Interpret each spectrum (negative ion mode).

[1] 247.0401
74.025: 100 (C2H4NO2-); 128.038: 39; 141.065: 33 (C6H9N2O2-); 139.055: 23; 82.033: 14; 84.048: 14; 118.055: 14; 125.070: 14; 139.045: 14; 41.998: 9 (CNO-); 54.036: 9 (C3H4N-); 68.054: 9; 84.043: 9; 85.042: 9 (C3H5N2O-); 85.052: 9; 110.048: 9; 113.043: 9 (C6H9S-); 150.022: 9 (C4H8NO3S- (loss of C4H3NO2)); 151.053: 9 (C7H7N2O2- (loss of CH4O3S)); 56.053: 5; 59.018: 5; 98.067: 5; 102.064: 5; 112.047: 5; 113.070: 5; 123.051: 5; 123.062: 5; 157.064: 5
Which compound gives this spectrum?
Ion formula probably C8H11N2O5S-. (p = 0.65) The spectrum may be mixed. It comes off at 7.1 min.

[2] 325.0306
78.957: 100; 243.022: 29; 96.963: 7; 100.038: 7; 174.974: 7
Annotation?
Likely inorganic or metal-containing ion. (p = 0.80) The spectrum may be mixed. It comes off at 7.1 min.

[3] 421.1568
179.048: 100 (C8H7N2O3-); 96.009: 59 (C4H2NO2-); 299.085: 52 (C7H15N4O9-); 200.066: 23 (C7H10N3O4-); 202.065: 17; 301.115: 17; 59.015: 12; 104.037: 12; 73.038: 8; 103.049: 8; 103.058: 8; 153.061: 8; 197.059: 8; 201.045: 8; 243.020: 8; 283.094: 8 (C12H15N2O6-); 283.111: 8; 421.153: 8 (C15H25N4O10- precursor); 78.955: 4; 99.058: 4 (C4H7N2O-); 119.025: 4; 127.045: 4; 139.058: 4; 141.064: 4; 180.053: 4; 181.057: 4; 196.072: 4 (C8H10N3O3-); 201.053: 4
Identity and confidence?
Ion formula probably C15H25N4O10-. (p = 0.53). It comes off at 7.1 min.

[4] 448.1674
131.045: 100; 113.035: 39 (C4H5N2O2-); 228.062: 39 (C8H10N3O5-); 213.099: 33; 328.119: 32; 114.022: 25; 96.006: 22; 179.048: 22 (C8H7N2O3-); 243.025: 18 (C8H7N2O7-); 78.956: 13; 202.069: 13 (C3H12N3O7-); 210.052: 13 (C8H8N3O4-); 211.035: 13 (C8H7N2O5-); 130.056: 9; 142.057: 9; 166.063: 9 (C7H8N3O2-); 167.050: 9 (C12H7O-); 184.071: 9; 299.073: 9 (C8H15N2O10-); 310.111: 9; 59.014: 4 (C2H3O2-); 70.028: 4; 71.031: 4; 95.022: 4; 99.056: 4 (C4H7N2O-); 119.036: 4; 149.034: 4; 153.066: 4 (C7H9N2O2-)
Which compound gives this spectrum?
C16H26N5O10-; most likely C16H27N5O10 as [M-H]-. No structure assigned. This scan alone may not settle the call. (p = 0.91). It comes off at 7.2 min.

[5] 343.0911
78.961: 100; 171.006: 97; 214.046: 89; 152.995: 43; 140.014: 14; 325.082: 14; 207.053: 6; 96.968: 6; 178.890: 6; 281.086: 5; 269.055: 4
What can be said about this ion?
C10H20N2O9P-; most likely C10H21N2O9P as [M-H]-. No structure assigned. It comes off at 7.2 min.

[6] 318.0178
199.019: 100 (C7H7N2O3S-); 64.951: 38 (HS2-); 143.042: 19; 155.023: 19; 230.989: 19; 173.959: 13; 74.003: 6; 78.957: 6; 95.983: 6; 95.988: 6 (C2H3NNaS-); 99.054: 6 (C2H8N2NaO-); 120.007: 6 (C4H3NNaO2-); 128.033: 6 (C3H7NNaO3-); 141.993: 6 (C3H5NNaO2S-); 153.024: 6; 154.066: 6; 180.999: 6 (C5H9O3S2-)
Which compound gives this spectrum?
[M+Na-2H]- of C8H15N3O5S2; a weak lead is Cystinylglycine, NC(CSSCC(N)C(=O)NCC(=O)O)C(=O)O or something close to it. Likely class: Carboxylic acids and derivatives. This ion alone may not settle the call. (p = 0.63). It comes off at 7.2 min.

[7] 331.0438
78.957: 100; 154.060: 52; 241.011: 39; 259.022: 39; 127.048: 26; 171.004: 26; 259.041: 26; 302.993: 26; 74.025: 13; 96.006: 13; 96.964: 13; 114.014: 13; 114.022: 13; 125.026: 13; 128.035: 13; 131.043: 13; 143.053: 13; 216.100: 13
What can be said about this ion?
Composition C9H16O11P-; not identified further. This scan alone may not settle the call. Much of the strong signal is not assigned to this ion. It comes off at 7.2 min.

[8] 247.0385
74.026: 100 (C2H4NO2-); 139.053: 69; 41.998: 19 (CNO-); 56.052: 19 (C3H6N-); 68.049: 19 (C4H6N-); 123.055: 19 (C6H7N2O-); 125.067: 14; 128.032: 14; 141.067: 14 (C6H9N2O2-); 151.049: 14; 40.020: 9 (C2H2N-); 82.029: 9 (C4H4NO-); 84.047: 9; 157.062: 9 (C6H9N2O3- (loss of C2H2O2S)); 183.039: 9; 70.026: 5; 98.062: 5 (C5H8NO-); 102.056: 5 (C4H8NO2-); 110.027: 5 (C2H8NO2S-); 185.059: 5
What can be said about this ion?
Ion formula probably C8H11N2O5S-. (p = 0.65). It comes off at 7.2 min.

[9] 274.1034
127.048: 100; 128.035: 83 (C5H6NO3-); 145.064: 46; 102.059: 29; 84.045: 21 (C4H6NO-); 109.041: 21 (C5H5N2O-); 115.088: 16 (C5H11N2O-); 158.093: 16 (C6H12N3O2-); 42.000: 10; 70.034: 10; 74.029: 10; 82.028: 10; 85.043: 10; 113.070: 10; 169.103: 10; 212.106: 10 (C9H14N3O3- (loss of CH2O3)); 238.082: 10 (C10H12N3O4- (loss of 2 H2O)); 58.025: 5; 58.030: 5 (C2H4NO-); 59.013: 5 (C2H3O2-); 73.045: 5; 78.961: 5; 87.056: 5 (C3H7N2O-); 88.042: 5; 96.019: 5; 96.959: 5; 101.075: 5; 112.040: 5 (C5H6NO2-)
Annotation?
Composition C10H16N3O6-; not identified further. (p = 0.98). It comes off at 7.2 min.

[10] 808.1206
408.005: 100; 426.012: 72; 728.167: 58; 328.053: 29; 426.044: 29; 461.048: 29; 542.041: 29; 712.284: 29; 712.329: 29; 728.145: 29; 790.074: 29; 339.070: 14; 381.073: 14; 461.070: 14; 479.058: 14; 479.070: 14; 487.975: 14; 491.187: 14; 540.028: 14; 540.051: 14; 562.020: 14; 564.108: 14; 564.134: 14; 625.245: 14; 673.044: 14; 710.134: 14 (C19H35N7O16P3- (loss of C4H2OS)); 764.327: 14; 790.102: 14 (C23H35N7O16P3S- (loss of H2O))
Annotation?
[M-H]- of C23H38N7O17P3S; best candidate, uncertain: Acetyl-CoA, CC(=O)SCCNC(=O)CCNC(=O)C(O)C(C)(C)COP(=O)(O)OP(=O)(O)OCC1OC(n2cnc3c(N)ncnc32)C(O)C1OP(=O)(O)O. (p = 0.58). It comes off at 7.2 min.
Candidates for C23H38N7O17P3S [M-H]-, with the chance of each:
- Acetyl-CoA, CC(=O)SCCNC(=O)CCNC(=O)C(O)C(C)(C)COP(=O)(O)OP(=O)(O)OCC1OC(n2cnc3c(N)ncnc32)C(O)C1OP(=O)(O)O, p=58%
- CC(C)(COP(=O)(O)OP(=O)(O)OCC1OC(n2cnc3c(N)ncnc32)C(O)C1OP(=O)(O)O)C(O)C(=O)NCCC(=O)NCCSCC=O, p=6%
- not listed, p=36%

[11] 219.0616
88.041: 100 (C3H6NO2-); 73.039: 65 (C2H5N2O-); 103.053: 29; 71.013: 14 (C3H3O2-); 145.067: 14; 104.034: 11 (C3H6NO3-); 74.025: 8 (C2H4NO2-); 101.075: 8; 115.002: 8 (C4H3O4-)
What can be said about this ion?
[M-H]- of C7H12N2O6; probably H-ser-asp-oh, NC(CO)C(=O)NC(CC(=O)O)C(=O)O or a near isomer. (p = 0.75). It comes off at 7.3 min.
Candidates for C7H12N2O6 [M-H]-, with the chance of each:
- H-ser-asp-oh, NC(CO)C(=O)NC(CC(=O)O)C(=O)O, p=75%
- not listed, p=25%

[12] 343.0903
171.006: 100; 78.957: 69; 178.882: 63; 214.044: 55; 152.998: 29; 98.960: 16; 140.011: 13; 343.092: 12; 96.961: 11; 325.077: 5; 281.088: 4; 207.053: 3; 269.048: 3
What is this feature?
Ion formula probably C10H20N2O9P-. The call may need more than this one scan. It comes off at 7.3 min.

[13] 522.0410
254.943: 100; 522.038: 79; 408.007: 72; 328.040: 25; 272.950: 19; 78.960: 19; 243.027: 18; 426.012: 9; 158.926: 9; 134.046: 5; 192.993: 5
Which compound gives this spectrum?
C15H18N5O12P2-; most likely C15H19N5O12P2 as [M-H]-. No structure assigned. It comes off at 7.3 min.

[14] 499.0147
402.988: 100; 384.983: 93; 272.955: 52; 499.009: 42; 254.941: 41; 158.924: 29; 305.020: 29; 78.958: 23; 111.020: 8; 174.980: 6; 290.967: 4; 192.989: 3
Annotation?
Likely inorganic or metal-containing ion. (p = 0.80). It comes off at 7.3 min.

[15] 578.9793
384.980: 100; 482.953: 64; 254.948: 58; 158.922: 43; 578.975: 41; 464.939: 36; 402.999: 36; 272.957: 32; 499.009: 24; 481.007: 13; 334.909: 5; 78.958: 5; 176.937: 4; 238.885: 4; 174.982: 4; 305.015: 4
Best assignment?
Likely inorganic or metal-containing ion. (p = 0.80). It comes off at 7.3 min.

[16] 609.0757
609.076: 100 (C17H27N2O18P2- precursor); 386.982: 9; 387.991: 9 (C9H11NO14P-); 385.982: 5; 384.978: 5; 365.005: 3; 283.045: 3; 364.007: 3; 284.043: 3; 404.990: 3; 405.992: 3; 282.034: 2; 363.005: 2; 362.001: 2; 324.039: 2; 303.055: 2; 285.046: 2; 403.987: 2 (C9H11NO15P-); 274.959: 2; 176.933: 1; 272.959: 1; 402.985: 1; 325.034: 1; 78.961: 1; 326.035: 1; 302.050: 1; 326.020: 1; 158.927: 1
What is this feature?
Ion formula probably C17H27N2O18P2-. This ion alone may not settle the call. (p = 0.69). It comes off at 7.3 min.

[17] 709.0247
709.018: 100 (C18H24N4O20P3- precursor); 384.983: 52; 402.991: 7; 629.059: 3; 464.949: 3; 272.957: 2; 613.060: 2 (C18H23N4O16P2- (loss of HO4P)); 614.055: 2
Annotation?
C18H24N4O20P3-; most likely C18H25N4O20P3 as [M-H]-. No structure assigned. Likely class: Pyrimidine nucleotides. (p = 0.84). It comes off at 7.3 min.
Candidates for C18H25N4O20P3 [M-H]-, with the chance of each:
- O=c1ccn(C2OC(COP(=O)(O)OP(=O)(O)OP(=O)(O)OCC3OC(n4ccc(=O)[nH]c4=O)C(O)C3O)C(O)C2O)c(=O)[nH]1, p=28%
- O=c1ccn(C2OC(COP(=O)(O)OC3C(COP(=O)(O)O)OC(n4ccc(=O)[nH]c4=O)C3O)C(OP(=O)(O)O)C2O)c(=O)[nH]1, p=15%
- O=c1ccn(C2OC(COP(=O)(OCC3OC(n4ccc(=O)[nH]c4=O)C(O)C3O)OP(=O)(O)OP(=O)(O)O)C(O)C2O)c(=O)[nH]1, p=10%
- O=c1ccn(C2OC(COP(=O)(O)OC3C(CO)OC(n4ccc(=O)[nH]c4=O)C3OP(=O)(O)OP(=O)(O)O)C(O)C2O)c(=O)[nH]1, p=6%
- O=c1ccn(C2OC(COP(=O)(O)OP(=O)(O)OC3C(COP(=O)(O)O)OC(n4ccc(=O)[nH]c4=O)C3O)C(O)C2O)c(=O)[nH]1 (in silico), p=4%
- not listed, p=37%

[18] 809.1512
809.146: 100 (C25H39N4O22P2- precursor); 402.991: 10; 606.073: 8 (C17H26N3O17P2-); 404.993: 4; 403.993: 2; 384.978: 2; 526.104: 1; 485.111: 1
Which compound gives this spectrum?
Ion formula probably C25H39N4O22P2-. (p = 0.69). It comes off at 7.3 min.
Candidates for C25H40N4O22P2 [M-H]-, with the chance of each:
- CC(=O)NC1C(OC2C(O)C(CO)OC(OP(=O)(O)OP(=O)(O)OCC3OC(n4ccc(=O)[nH]c4=O)C(O)C3O)C2NC(C)=O)OC(CO)C(O)C1O, p=24%
- CC(=O)NC1C(OC2C(CO)OC(OP(=O)(O)OP(=O)(O)OCC3OC(n4ccc(=O)[nH]c4=O)C(O)C3O)C(NC(C)=O)C2O)OC(CO)C(O)C1O, p=18%
- not listed, p=58%

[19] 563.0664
563.067: 100 (C16H25N2O16P2- precursor); 282.041: 18 (C15H8NO5-); 158.927: 16; 300.049: 14; 341.976: 13; 384.975: 10; 464.945: 10; 78.958: 9 (O3P-); 176.933: 9; 96.971: 9; 238.889: 7; 362.004: 7; 465.088: 7; 482.950: 5; 262.007: 5; 280.027: 5; 402.991: 4; 359.988: 4 (C8H12NO11P2-); 411.076: 3; 272.962: 2; 244.000: 2; 380.015: 2; 264.028: 1; 323.025: 1; 447.072: 1; 483.095: 1; 150.978: 1; 164.034: 1 (C8H6NO3-)
Best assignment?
C16H25N2O16P2-; most likely C16H26N2O16P2 as [M-H]-. No structure assigned. (p = 0.75). It comes off at 7.3 min.

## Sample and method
Source: Homo sapiens
Instrument: ABI Sciex 6600 TripleTOF
Strain: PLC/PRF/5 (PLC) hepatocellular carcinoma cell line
Genotype: wild type
Material: Cultured cells
Sample: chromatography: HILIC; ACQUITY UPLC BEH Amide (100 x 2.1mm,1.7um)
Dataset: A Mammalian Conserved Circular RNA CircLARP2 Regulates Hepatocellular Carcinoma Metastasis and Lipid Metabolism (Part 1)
